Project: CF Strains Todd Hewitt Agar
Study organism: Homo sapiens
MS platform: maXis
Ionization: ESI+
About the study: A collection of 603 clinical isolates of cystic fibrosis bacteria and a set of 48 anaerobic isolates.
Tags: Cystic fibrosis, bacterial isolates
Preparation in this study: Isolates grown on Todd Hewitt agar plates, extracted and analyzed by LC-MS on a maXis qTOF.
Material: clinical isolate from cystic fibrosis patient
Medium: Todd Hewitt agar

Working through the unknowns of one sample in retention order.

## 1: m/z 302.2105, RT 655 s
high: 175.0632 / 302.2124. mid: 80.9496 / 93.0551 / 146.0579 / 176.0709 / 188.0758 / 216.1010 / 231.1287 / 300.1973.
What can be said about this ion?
C19H28NO2+; most likely C19H27NO2 as [M+H]+. No structure assigned.

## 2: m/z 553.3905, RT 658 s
high: 313.1812. mid: 314.1845 / 553.3915 [C30H58NaO5S+ precursor]. low: 157.9358 / 263.1953 [C15H28NaO2+] / 312.1721 / 314.2259 / 437.2242 / 550.6344 / 551.6306.
Which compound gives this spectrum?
Ion formula probably C30H58NaO5S+. (p = 0.67).
Structure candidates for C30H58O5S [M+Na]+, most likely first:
0.35 Didodecyl 3,3'-sulphinylbispropionate, CCCCCCCCCCCCOC(=O)CC[S+]([O-])CCC(=O)OCCCCCCCCCCCC
0.65 not listed

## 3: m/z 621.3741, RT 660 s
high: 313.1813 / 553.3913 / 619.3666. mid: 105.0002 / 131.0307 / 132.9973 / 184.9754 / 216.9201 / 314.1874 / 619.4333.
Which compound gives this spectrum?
No formula scored well. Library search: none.

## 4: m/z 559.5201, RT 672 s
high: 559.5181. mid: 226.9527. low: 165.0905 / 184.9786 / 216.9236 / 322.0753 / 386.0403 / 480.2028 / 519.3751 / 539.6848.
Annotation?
Ion formula probably C34H68N2NaO2+. This ion alone may not settle the call.

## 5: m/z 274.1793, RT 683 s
high: 175.0624 / 274.1790 [C17H24NO2+ precursor]. mid: 146.0613 / 147.0674 / 186.0547 / 188.0709 [C11H10NO2+ (C6H14 lost)] / 189.0799. low: 104.0504 [C7H6N+] / 118.0601 / 176.0664.
Best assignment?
C17H24NO2+; most likely C17H23NO2 as [M+H]+. No structure assigned. A better scan would help confirm this. (p = 0.79)

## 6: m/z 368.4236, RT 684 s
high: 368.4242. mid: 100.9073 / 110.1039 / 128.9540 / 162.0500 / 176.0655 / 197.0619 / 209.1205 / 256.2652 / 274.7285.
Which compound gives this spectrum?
Ion formula probably C25H54N+. A better scan would help confirm this. Much of the strong signal is not assigned to this ion.

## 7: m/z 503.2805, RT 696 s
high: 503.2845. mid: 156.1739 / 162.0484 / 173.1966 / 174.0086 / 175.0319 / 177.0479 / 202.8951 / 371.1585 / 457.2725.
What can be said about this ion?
Precursor loses CH2O2 to 457.2725. Low-mass fragments fit 156.1739 C10H22N+. No formula scored well. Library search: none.

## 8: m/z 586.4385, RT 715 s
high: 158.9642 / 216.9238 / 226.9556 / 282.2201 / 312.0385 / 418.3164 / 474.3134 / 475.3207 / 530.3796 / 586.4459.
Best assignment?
Ion formula probably C36H61NO3P+. A better scan would help confirm this. Much of the strong signal is not assigned to this ion.

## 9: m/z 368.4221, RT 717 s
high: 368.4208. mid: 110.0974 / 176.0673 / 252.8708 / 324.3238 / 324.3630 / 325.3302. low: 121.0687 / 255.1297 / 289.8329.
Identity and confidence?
Ion formula probably C25H54N+. A better scan would help confirm this.

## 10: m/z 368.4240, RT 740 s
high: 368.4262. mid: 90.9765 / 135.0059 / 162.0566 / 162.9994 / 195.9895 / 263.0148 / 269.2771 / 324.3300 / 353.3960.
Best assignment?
Ion formula probably C25H54N+. A better scan would help confirm this. Much of the strong signal is not assigned to this ion.

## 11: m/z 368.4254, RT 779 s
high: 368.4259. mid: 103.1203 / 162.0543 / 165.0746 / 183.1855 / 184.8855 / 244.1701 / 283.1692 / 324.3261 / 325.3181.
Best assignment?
Ion formula probably C25H54N+. A better scan would help confirm this. Much of the strong signal is not assigned to this ion.

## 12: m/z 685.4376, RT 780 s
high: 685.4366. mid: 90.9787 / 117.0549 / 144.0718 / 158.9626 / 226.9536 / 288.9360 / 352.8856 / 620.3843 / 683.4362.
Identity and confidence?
Composition C42H63NaO4P+; not identified further. This ion alone may not settle the call.

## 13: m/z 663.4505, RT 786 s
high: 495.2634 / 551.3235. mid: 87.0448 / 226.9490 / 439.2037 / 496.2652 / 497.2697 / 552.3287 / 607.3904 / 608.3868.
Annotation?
[M+H]+ of C42H63O4P; best candidate, uncertain: Tris(2,4-di-tert-butylphenyl)phosphate, CC(C)(C)c1ccc(OP(=O)(Oc2ccc(C(C)(C)C)cc2C(C)(C)C)Oc2ccc(C(C)(C)C)cc2C(C)(C)C)c(C(C)(C)C)c1.

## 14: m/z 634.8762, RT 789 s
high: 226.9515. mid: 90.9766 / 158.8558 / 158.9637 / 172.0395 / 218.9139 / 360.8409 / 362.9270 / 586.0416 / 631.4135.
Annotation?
Likely inorganic or metal-containing ion. A better scan would help confirm this. (p = 0.78)

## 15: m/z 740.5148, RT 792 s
high: 164.0071 [C2H8NNaO4P+] / 577.5161 / 740.5165 [C39H76NNaO8P+ precursor]. mid: 120.9657 / 200.9507 / 240.2397 / 578.5167 / 599.4946 / 697.4750 [C37H71NaO8P+ (C2H5N lost)] / 698.4822.
What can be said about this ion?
Ion formula probably C39H76NNaO8P+. A better scan would help confirm this. (p = 0.78)

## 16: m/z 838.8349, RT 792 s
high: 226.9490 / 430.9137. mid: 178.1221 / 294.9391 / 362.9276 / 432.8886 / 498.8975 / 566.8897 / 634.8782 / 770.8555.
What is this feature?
Probably not a sample metabolite as such: salt cluster ion, C12H12O24Na13+. A better scan would help confirm this. (p = 0.70)

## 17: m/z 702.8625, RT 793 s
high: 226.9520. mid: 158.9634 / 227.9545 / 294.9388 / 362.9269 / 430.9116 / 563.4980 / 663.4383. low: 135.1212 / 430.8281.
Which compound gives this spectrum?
Probably not a sample metabolite as such: salt cluster ion, C7H14O21P2Na9+. A better scan would help confirm this. (p = 0.78)
